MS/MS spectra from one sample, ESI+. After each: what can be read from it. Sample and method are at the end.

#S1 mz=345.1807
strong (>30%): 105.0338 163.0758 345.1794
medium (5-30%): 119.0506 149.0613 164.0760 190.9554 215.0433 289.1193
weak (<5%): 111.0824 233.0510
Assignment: C15H31NaO5P+; most likely C15H31O5P as [M+Na]+. No structure assigned. Likely class: Organic phosphonic acids and derivatives. This scan alone may not settle the call. Observed at 6.5 min.
Structure candidates for C15H31O5P [M+Na]+, most likely first: butyl 3-dibutoxyphosphorylpropanoate, CCCCOC(=O)CCP(=O)(OCCCC)OCCCC: 0.33; butyl 2-dibutoxyphosphorylpropanoate, CCCCOC(=O)C(C)P(=O)(OCCCC)OCCCC: 0.05; none of these: 0.62
Peaks: 105.0338 C7H5O+; 111.0824 C7H11O+; 119.0506 C8H7O+; 149.0613 C9H9O2+; 163.0758 C10H11O2+; 215.0433 C7H13NaO4P+; 289.1193 C11H23NaO5P+ (loss of C4H8); 345.1794 C15H31NaO5P+ precursor

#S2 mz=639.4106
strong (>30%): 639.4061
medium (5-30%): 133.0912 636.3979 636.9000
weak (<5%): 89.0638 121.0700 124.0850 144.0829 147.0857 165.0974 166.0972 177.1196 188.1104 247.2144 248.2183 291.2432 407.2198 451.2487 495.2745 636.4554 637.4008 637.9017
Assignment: Best ion formula, uncertain: C33H60NaO10+. This scan alone may not settle the call. Observed at 7.0 min.

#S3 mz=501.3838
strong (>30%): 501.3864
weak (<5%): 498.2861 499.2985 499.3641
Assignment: Best ion formula, uncertain: C32H51O4+. What was isolated is the M+2 isotope of that ion. Observed at 8.2 min.

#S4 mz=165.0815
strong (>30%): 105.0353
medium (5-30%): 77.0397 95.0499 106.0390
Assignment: Best ion formula, uncertain: C10H11O2+. What was isolated is the M+2 isotope of that ion. Observed at 6.8 min.

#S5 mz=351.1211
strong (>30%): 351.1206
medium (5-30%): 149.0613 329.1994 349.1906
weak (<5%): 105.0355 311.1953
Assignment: Best ion formula, uncertain: C19H20NaO5+. Observed at 6.3 min.

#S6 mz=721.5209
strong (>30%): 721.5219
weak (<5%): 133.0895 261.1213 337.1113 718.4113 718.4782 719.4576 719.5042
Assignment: Best ion formula, uncertain: C40H74NaO9+. This ion alone may not settle the call. Observed at 7.9 min.

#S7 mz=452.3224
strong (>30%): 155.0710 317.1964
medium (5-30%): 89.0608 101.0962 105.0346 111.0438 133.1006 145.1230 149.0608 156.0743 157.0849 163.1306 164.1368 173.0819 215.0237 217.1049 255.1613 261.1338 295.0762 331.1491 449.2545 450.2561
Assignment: Tentatively Bis[2-(2-butoxyethoxy)ethyl] hexandioate, CCCCOCCOCCOC(=O)CCCCC(=O)OCCOCCOCCCC (C22H42O8, [M+NH4]+). Observed at 6.7 min.
Structure candidates for C22H42O8 [M+NH4]+, most likely first: Bis[2-(2-butoxyethoxy)ethyl] hexandioate, CCCCOCCOCCOC(=O)CCCCC(=O)OCCOCCOCCCC: 0.67; bis[2-[2-(2-methylpropoxy)ethoxy]ethyl] hexanedioate, CC(C)COCCOCCOC(=O)CCCCC(=O)OCCOCCOCC(C)C: 0.05; none of these: 0.28
Peaks: 89.0608 C4H9O2+; 101.0962 C6H13O+; 105.0346 C7H5O+; 111.0438 C6H7O2+; 133.1006 C10H13+; 145.1230 C8H17O2+; 149.0608 C9H9O2+; 155.0710 C8H11O3+; 157.0849 C8H13O3+; 173.0819 C8H13O4+; 217.1049 C10H17O5+

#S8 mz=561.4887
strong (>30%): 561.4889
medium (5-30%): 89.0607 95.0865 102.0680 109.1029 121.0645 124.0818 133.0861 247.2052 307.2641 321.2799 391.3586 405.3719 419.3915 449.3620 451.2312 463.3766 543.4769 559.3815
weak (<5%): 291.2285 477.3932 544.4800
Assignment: Ion formula C36H65O4+; adduct and structure open. This scan alone may not settle the call. Observed at 6.8 min.
Peaks: 95.0865 C7H11+; 109.1029 C8H13+; 121.0645 C8H9O+; 247.2052 C17H27O+; 307.2641 C20H35O2+; 321.2799 C21H37O2+; 391.3586 C26H47O2+; 405.3719 C27H49O2+; 419.3915 C28H51O2+; 449.3620 C28H49O4+; 463.3766 C29H51O4+ (loss of C7H14); 477.3932 C30H53O4+ (loss of C6H12); 543.4769 C36H63O3+ (loss of H2O); 561.4889 C36H65O4+ precursor

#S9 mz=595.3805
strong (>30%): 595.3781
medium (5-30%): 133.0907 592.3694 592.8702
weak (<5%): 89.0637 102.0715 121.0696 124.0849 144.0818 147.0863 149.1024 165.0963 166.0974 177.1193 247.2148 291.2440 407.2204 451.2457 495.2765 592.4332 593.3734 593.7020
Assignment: Best ion formula, uncertain: C31H56NaO9+. This scan alone may not settle the call. Observed at 7.0 min.

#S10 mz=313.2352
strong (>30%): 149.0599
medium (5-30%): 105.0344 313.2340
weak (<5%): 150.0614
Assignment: Candidate ion formulas, none certain: C18H33O4+ 0.22. Observed at 6.5 min.

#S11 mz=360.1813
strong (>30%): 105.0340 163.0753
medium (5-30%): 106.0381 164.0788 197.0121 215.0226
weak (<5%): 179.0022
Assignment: Tentatively Di(propylene glycol) dibenzoate, CC(COCC(C)OC(=O)c1ccccc1)OC(=O)c1ccccc1 (C20H22O5, [M+NH4]+). Likely class: Benzene and substituted derivatives. Observed at 6.7 min.
Structure candidates for C20H22O5 [M+NH4]+, most likely first: Di(propylene glycol) dibenzoate, CC(COCC(C)OC(=O)c1ccccc1)OC(=O)c1ccccc1: 0.62; 2-(2-benzoyloxypropoxy)propyl benzoate, CC(COC(=O)c1ccccc1)OCC(C)OC(=O)c1ccccc1: 0.14; 2-(1-benzoyloxypropan-2-yloxy)propyl benzoate, CC(COC(=O)c1ccccc1)OC(C)COC(=O)c1ccccc1: 0.06; 3-(3-benzoyloxypropoxy)propyl benzoate, O=C(OCCCOCCCOC(=O)c1ccccc1)c1ccccc1: 0.04; none of these: 0.14
Peaks: 105.0340 C7H5O+; 163.0753 C10H11O2+

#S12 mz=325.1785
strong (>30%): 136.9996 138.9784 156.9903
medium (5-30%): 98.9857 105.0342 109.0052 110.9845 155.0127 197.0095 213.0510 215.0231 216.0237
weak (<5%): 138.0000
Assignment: C14H30O6P+; most likely C14H29O6P as [M+H]+. No structure assigned. Observed at 6.5 min.
Structure candidates for C14H29O6P [M+H]+, most likely first: CCCCOC(=O)COP(=O)(OCCCC)OCCCC (in silico): 0.10; none of these: 0.90
Peaks: 98.9857 H4O4P+; 105.0342 C7H5O+; 109.0052 C2H6O3P+; 110.9845 CH4O4P+; 136.9996 C3H6O4P+; 138.9784 C2H4O5P+; 156.9903 C2H6O6P+; 213.0510 C6H14O6P+

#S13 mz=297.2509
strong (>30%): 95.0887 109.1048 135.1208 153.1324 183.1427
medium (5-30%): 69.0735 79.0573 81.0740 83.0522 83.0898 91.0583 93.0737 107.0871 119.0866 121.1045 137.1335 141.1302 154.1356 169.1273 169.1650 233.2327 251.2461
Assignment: Losses from the precursor: CH2O2 to 251.2461, CH2O2 + H2O to 233.2327. Observed at 7.1 min.

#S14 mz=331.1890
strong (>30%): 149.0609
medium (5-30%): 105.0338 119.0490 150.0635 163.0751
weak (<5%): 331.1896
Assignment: Tentatively 2-(2-heptoxyethoxy)ethyl benzoate, CCCCCCCOCCOCCOC(=O)c1ccccc1 (C18H28O4, [M+Na]+). Observed at 6.4 min.
Structure candidates for C18H28O4 [M+Na]+, most likely first: 2-(2-heptoxyethoxy)ethyl benzoate, CCCCCCCOCCOCCOC(=O)c1ccccc1: 0.58; none of these: 0.42
Peaks: 105.0338 C7H5O+; 119.0490 C8H7O+; 149.0609 C9H9O2+; 331.1896 C18H28NaO4+ precursor

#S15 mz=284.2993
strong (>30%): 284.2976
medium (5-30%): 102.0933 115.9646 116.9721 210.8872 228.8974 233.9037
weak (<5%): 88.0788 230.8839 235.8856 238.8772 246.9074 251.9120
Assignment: Likely inorganic or metal-containing ion. Observed at 8.5 min.

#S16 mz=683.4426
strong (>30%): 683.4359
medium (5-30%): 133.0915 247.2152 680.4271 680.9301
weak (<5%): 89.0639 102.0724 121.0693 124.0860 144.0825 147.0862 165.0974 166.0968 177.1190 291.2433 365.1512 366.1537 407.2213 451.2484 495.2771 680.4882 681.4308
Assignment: Best ion formula, uncertain: C35H64NaO11+. This scan alone may not settle the call. Observed at 6.9 min.

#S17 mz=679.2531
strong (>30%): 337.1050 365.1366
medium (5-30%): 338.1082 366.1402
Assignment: C38H40NaO10+; most likely C19H20O5 as [2M+Na]+. No structure assigned. This ion alone may not settle the call. Observed at 6.6 min.

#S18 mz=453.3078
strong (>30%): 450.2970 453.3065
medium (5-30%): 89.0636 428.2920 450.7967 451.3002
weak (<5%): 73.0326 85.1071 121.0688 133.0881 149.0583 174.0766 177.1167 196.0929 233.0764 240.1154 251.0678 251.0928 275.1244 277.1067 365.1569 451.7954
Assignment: Best ion formula, uncertain: C22H45O9+. The call may need more than this one scan. Observed at 7.2 min.

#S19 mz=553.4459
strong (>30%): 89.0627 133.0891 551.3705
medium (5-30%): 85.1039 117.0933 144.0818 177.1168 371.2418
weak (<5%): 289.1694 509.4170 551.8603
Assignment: Best ion formula, uncertain: C28H61N2O8+. This ion alone may not settle the call. Some main peaks are unassigned, so the spectrum may be mixed. Observed at 7.3 min.

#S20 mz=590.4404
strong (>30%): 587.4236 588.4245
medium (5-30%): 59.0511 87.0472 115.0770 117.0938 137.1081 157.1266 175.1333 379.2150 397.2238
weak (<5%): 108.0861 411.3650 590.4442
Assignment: Low-mass fragments fit 137.1081 C8H13N2+, 59.0511 C3H7O+. Observed at 8.3 min.

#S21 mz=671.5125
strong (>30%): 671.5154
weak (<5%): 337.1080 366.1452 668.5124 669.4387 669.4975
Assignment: Best ion formula, uncertain: C37H72N2O6P+. This scan alone may not settle the call. Observed at 8.7 min.

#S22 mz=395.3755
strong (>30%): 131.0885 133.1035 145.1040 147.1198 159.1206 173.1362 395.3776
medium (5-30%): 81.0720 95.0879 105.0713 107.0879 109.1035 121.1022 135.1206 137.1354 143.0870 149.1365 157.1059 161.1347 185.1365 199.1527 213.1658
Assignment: Low-mass fragments fit 121.1022 C9H13+. Observed at 7.9 min.

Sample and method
Species: Homo sapiens
Acquired on: maXis
Preparation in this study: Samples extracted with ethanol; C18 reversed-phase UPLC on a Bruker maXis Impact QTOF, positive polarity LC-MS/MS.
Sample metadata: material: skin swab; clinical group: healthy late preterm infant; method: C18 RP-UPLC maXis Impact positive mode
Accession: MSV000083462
